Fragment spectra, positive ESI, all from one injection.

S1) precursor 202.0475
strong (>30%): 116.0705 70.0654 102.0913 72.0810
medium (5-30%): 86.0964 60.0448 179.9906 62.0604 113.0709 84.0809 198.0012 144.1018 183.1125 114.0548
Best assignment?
Best ion formula, uncertain: C9H9NNaO3+. This ion alone may not settle the call. Retention 0.3 min.

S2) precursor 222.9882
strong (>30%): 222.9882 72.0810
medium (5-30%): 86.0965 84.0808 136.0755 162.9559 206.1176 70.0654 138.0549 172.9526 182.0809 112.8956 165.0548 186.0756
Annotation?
No annotation. Retention 0.3 min.

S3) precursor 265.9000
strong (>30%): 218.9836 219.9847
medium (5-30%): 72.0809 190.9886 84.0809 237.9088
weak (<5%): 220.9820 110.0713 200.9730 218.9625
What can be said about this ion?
Reads as inorganic or metal-containing ion. Estimated probability 0.80. Retention 0.2 min.

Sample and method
Sample origin: Homo sapiens
Instrument: Q Exactive
Preparation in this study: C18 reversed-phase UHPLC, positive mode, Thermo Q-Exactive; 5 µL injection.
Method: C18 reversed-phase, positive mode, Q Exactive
Time: 12:00
Title: SEED - - part 1 Jan 2018
